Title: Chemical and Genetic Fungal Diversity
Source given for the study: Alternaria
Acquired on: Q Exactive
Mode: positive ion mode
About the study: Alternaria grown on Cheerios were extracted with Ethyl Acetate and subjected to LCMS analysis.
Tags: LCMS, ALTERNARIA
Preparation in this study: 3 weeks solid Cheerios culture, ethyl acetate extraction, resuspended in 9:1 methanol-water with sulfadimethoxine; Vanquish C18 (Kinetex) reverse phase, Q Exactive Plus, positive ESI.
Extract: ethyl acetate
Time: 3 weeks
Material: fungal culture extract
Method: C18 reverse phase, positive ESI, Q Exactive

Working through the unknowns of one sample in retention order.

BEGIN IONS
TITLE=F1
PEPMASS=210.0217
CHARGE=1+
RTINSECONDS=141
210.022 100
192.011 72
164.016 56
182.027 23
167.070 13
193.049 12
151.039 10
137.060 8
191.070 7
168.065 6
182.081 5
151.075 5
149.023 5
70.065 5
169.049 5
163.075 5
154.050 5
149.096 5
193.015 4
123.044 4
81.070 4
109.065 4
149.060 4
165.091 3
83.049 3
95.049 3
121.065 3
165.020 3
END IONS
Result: Ion C9H8NO3S+, likely [M+H]+ of C9H7NO3S; structure open.
Annotated peaks: 95.049 = C6H7O+; 123.044 = C7H7O2+; 149.023 = C8H5O3+; 151.039 = C8H7O3+; 164.016 = C8H6NOS+; 182.027 = C8H8NO2S+; 192.011 = C9H6NO2S+; 210.022 = C9H8NO3S+ (precursor)

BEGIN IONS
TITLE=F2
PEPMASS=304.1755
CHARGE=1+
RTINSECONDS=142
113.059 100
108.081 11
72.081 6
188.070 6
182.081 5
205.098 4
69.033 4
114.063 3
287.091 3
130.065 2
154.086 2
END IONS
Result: [M+NH4]+ of C14H22O6; a weak lead is C=C(C)C(=O)OCCOCCOCCOC(=O)C(=C)C or something close to it.
Annotated peaks: 113.059 = C6H9O2+; 188.070 = C11H10NO2+
Ranked candidates for C14H22O6 [M+NH4]+: C=C(C)C(=O)OCCOCCOCCOC(=O)C(=C)C, p=0.40; other, p=0.60

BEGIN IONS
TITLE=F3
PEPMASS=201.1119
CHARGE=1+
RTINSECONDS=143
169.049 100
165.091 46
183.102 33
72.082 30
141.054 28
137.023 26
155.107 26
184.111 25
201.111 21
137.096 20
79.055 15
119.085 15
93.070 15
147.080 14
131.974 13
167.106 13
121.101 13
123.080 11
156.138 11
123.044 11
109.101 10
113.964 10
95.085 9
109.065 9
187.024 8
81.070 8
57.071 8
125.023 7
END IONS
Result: Ion C10H17O4+, likely [M+H]+ of C10H16O4; structure open.
Annotated peaks: 79.055 = C6H7+; 81.070 = C6H9+; 93.070 = C7H9+; 95.085 = C7H11+; 109.065 = C7H9O+; 109.101 = C8H13+; 119.085 = C9H11+; 121.101 = C9H13+; 123.044 = C7H7O2+; 123.080 = C8H11O+; 137.096 = C9H13O+; 141.054 = C7H9O3+; 147.080 = C10H11O+; 155.107 = C9H15O2+; 165.091 = C10H13O2+; 183.102 = C10H15O3+; 201.111 = C10H17O4+ (precursor)

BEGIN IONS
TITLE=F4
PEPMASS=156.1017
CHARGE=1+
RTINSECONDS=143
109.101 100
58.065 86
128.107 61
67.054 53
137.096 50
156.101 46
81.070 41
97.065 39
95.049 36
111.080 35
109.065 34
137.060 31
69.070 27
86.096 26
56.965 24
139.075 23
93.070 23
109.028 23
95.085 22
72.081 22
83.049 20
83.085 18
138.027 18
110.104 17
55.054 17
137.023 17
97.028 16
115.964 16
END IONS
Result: Ion formula C8H14NO2+; adduct and structure open.
Annotated peaks: 55.054 = C4H7+; 67.054 = C5H7+; 69.070 = C5H9+; 81.070 = C6H9+; 83.049 = C5H7O+; 83.085 = C6H11+; 93.070 = C7H9+; 95.049 = C6H7O+; 95.085 = C7H11+; 97.028 = C5H5O2+; 97.065 = C6H9O+; 109.065 = C7H9O+; 111.080 = C7H11O+; 139.075 = C8H11O2+; 156.101 = C8H14NO2+ (precursor)

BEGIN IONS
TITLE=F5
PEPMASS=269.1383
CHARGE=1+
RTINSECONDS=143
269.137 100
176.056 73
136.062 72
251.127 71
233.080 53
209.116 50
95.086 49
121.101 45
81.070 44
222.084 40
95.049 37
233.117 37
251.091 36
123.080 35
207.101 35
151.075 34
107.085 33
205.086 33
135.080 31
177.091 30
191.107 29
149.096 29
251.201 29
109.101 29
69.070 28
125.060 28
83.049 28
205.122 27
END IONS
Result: Ion formula probably C14H21O5+.
Annotated peaks: 69.070 = C5H9+; 81.070 = C6H9+; 83.049 = C5H7O+; 95.049 = C6H7O+; 95.086 = C7H11+; 107.085 = C8H11+; 109.101 = C8H13+; 121.101 = C9H13+; 123.080 = C8H11O+; 125.060 = C7H9O2+; 135.080 = C9H11O+; 149.096 = C10H13O+; 151.075 = C9H11O2+; 177.091 = C11H13O2+; 191.107 = C12H15O2+; 205.086 = C12H13O3+; 205.122 = C13H17O2+; 207.101 = C12H15O3+; 209.116 = C12H17O3+; 233.117 = C14H17O3+; 251.127 = C14H19O4+; 269.137 = C14H21O5+ (precursor)

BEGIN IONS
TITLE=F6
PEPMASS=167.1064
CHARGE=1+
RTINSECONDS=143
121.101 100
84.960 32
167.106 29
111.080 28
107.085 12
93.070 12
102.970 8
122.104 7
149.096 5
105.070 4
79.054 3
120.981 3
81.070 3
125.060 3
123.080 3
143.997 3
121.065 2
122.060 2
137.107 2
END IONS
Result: Ion C10H15O2+, likely [M+H]+ of C10H14O2; structure open.
Annotated peaks: 93.070 = C7H9+; 105.070 = C8H9+; 107.085 = C8H11+; 111.080 = C7H11O+; 121.101 = C9H13+; 149.096 = C10H13O+; 167.106 = C10H15O2+ (precursor)
Ranked candidates for C10H14O2 [M+H]+: Wine lactone, CC1=CC2OC(=O)C(C)C2CC1, p=0.30; CC1=CCC2C(C)C(=O)OCC12, p=0.11; 3,5-dimethyl-3a,6,7,7a-tetrahydro-3H-1-benzofuran-2-one, CC1=CC2C(CC1)OC(=O)C2C, p=0.05; other, p=0.54

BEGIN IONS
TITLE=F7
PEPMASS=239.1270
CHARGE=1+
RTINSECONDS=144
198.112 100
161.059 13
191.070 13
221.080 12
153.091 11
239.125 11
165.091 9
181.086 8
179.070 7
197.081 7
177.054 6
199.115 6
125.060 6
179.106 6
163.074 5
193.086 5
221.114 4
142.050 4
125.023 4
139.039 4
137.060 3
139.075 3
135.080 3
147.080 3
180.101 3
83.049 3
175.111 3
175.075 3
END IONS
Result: Ion C13H19O4+, likely [M+H]+ of C13H18O4; structure open. Some main peaks are unassigned, so the spectrum may be mixed.

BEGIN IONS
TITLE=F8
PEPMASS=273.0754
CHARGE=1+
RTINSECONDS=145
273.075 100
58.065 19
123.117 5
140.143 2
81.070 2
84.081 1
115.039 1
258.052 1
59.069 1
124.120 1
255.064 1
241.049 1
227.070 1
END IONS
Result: Ion formula probably C15H13O5+.

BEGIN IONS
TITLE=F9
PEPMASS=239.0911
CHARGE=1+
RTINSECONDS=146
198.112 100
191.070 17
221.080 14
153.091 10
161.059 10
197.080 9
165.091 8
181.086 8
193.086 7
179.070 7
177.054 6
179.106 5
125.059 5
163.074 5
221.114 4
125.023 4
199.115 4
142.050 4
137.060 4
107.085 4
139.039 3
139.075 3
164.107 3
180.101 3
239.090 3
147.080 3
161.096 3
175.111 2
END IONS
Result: Ion C12H15O5+, likely [M+H]+ of C12H14O5; structure open. Some main peaks are unassigned, so the spectrum may be mixed.

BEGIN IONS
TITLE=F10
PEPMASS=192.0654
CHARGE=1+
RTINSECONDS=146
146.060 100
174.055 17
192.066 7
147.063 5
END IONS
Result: Likely (2-oxo-2,3-dihydro-1H-indol-3-yl)acetic acid, O=C(O)CC1C(O)=Nc2ccccc21 (C10H9NO3, [M+H]+). Likely class: Indoles and derivatives.
Annotated peaks: 146.060 = C9H8NO+; 174.055 = C10H8NO2+; 192.066 = C10H10NO3+ (precursor)
Ranked candidates for C10H9NO3 [M+H]+: (2-oxo-2,3-dihydro-1H-indol-3-yl)acetic acid, O=C(O)CC1C(O)=Nc2ccccc21, p=0.78; 4-hydroxy-1,2-dihydroquinoline-2-carboxylic acid, O=C(O)C1C=C(O)c2ccccc2N1, p=0.03; other, p=0.19

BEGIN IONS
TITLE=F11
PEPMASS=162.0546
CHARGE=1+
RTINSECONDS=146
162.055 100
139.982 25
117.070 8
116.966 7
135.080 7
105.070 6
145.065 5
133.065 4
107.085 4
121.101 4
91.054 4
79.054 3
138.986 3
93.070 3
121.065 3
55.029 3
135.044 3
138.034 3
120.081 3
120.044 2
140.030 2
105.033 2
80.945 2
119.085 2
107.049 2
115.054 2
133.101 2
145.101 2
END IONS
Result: Ion formula probably C9H8NO2+. A better scan would help confirm this.

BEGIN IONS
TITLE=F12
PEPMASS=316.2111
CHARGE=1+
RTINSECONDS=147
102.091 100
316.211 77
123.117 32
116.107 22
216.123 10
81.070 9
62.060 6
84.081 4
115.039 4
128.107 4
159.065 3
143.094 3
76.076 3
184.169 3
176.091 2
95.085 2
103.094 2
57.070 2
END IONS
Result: [M+H]+ of C16H29NO5; a weak lead is COC(=O)CCC(=O)OCCN1C(C)(C)CC(O)CC1(C)C or something close to it. Likely class: Fatty Acyls.
Annotated peaks: 62.060 = C2H8NO+; 81.070 = C6H9+; 84.081 = C5H10N+; 102.091 = C5H12NO+; 115.039 = C5H7O3+; 116.107 = C6H14NO+; 123.117 = C9H15+; 216.123 = C10H18NO4+; 316.211 = C16H30NO5+ (precursor)
Ranked candidates for C16H29NO5 [M+H]+: COC(=O)CCC(=O)OCCN1C(C)(C)CC(O)CC1(C)C, p=0.21; C=C(CC(=O)OC)OOCCN1C(C)(C)CC(O)CC1(C)C, p=0.06; COC(=O)CCC(=O)OCCN1C(C)(C)CCC(O)C1(C)C, p=0.05; COC(=O)CCC(=O)OC1CC(C)(C)N(CCO)C(C)(C)C1 (in silico), p=0.03; other, p=0.65

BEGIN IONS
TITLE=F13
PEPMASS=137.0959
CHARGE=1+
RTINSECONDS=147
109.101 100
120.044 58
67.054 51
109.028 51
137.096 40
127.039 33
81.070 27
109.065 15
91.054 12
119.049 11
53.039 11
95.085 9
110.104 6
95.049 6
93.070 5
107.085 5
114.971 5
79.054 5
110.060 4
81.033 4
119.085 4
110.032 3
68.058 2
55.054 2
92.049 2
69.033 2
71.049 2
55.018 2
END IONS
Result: Ion formula C9H13O+; adduct and structure open. A better scan would help confirm this.
Annotated peaks: 53.039 = C4H5+; 67.054 = C5H7+; 79.054 = C6H7+; 81.033 = C5H5O+; 81.070 = C6H9+; 91.054 = C7H7+; 93.070 = C7H9+; 95.049 = C6H7O+; 95.085 = C7H11+; 107.085 = C8H11+; 109.065 = C7H9O+; 109.101 = C8H13+; 137.096 = C9H13O+ (precursor)

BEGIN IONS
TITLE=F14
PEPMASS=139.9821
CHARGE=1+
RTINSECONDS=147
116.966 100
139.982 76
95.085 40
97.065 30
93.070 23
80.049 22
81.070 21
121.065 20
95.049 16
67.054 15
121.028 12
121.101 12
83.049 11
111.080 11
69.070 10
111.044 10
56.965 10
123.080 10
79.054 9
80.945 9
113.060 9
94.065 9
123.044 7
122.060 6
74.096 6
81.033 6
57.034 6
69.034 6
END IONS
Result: Unknown.

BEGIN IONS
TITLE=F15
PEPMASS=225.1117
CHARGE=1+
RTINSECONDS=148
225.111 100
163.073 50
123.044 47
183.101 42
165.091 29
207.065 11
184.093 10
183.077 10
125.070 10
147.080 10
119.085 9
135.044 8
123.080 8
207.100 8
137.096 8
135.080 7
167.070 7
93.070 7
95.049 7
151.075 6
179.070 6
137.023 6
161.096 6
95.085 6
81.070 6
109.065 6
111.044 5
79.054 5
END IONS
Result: Ion C12H17O4+, likely [M+H]+ of C12H16O4; structure open.
Annotated peaks: 79.054 = C6H7+; 81.070 = C6H9+; 93.070 = C7H9+; 95.049 = C6H7O+; 95.085 = C7H11+; 109.065 = C7H9O+; 111.044 = C6H7O2+; 119.085 = C9H11+; 123.044 = C7H7O2+; 123.080 = C8H11O+; 135.044 = C8H7O2+; 135.080 = C9H11O+; 137.023 = C7H5O3+; 137.096 = C9H13O+; 147.080 = C10H11O+; 151.075 = C9H11O2+; 161.096 = C11H13O+; 165.091 = C10H13O2+; 167.070 = C9H11O3+; 179.070 = C10H11O3+; 183.101 = C10H15O3+; 225.111 = C12H17O4+ (precursor)

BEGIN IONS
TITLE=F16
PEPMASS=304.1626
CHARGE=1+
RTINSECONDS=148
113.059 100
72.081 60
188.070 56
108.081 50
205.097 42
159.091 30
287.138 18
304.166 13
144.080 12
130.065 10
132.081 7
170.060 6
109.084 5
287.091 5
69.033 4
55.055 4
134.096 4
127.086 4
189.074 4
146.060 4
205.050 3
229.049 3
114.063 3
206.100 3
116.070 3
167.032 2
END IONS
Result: Ranked ion formulas (unconfirmed): C14H23N3NaO3+, score 0.23. Small ions: 132.081 C9H10N+, 113.059 C6H9O2+, 108.081 C7H10N+, 72.081 C4H10N+.

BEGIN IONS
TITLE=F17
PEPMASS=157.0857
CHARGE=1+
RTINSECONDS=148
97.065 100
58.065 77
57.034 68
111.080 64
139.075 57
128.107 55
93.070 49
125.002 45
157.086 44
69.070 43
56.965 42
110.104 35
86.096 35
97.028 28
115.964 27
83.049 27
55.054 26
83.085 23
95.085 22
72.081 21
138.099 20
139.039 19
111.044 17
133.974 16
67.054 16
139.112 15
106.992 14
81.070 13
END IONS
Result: Losses from the precursor: H2O to 139.075, CH2O2 to 111.080, C2H4O2 to 97.065, CH2O2 + H2O to 93.070. Small ions: 139.075 C8H11O2+, 111.080 C7H11O+, 111.044 C6H7O2+, 97.065 C6H9O+, 97.028 C5H5O2+, 95.085 C7H11+, 93.070 C7H9+, 83.085 C6H11+, 83.049 C5H7O+, 81.070 C6H9+, 69.070 C5H9+, 67.054 C5H7+, 57.034 C3H5O+, 55.054 C4H7+.

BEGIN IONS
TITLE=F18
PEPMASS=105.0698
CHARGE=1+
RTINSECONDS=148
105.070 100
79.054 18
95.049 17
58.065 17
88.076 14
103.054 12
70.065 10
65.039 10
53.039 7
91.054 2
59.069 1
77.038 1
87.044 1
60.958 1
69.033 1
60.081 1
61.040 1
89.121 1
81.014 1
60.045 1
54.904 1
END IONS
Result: Small ions: 103.054 C8H7+, 91.054 C7H7+, 79.054 C6H7+, 77.038 C6H5+, 65.039 C5H5+, 53.039 C4H5+.

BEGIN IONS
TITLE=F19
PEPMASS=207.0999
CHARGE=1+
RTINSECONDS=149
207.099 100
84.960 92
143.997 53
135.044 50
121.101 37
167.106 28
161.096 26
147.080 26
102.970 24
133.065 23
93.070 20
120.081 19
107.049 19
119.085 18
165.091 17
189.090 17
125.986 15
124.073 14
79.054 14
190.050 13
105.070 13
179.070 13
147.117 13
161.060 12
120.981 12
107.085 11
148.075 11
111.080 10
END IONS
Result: Losses from the precursor: H2O to 189.090, CH2O2 to 161.096. Small ions: 147.117 C11H15+, 121.101 C9H13+, 119.085 C9H11+, 111.080 C7H11O+, 107.085 C8H11+, 107.049 C7H7O+, 105.070 C8H9+, 93.070 C7H9+, 79.054 C6H7+.
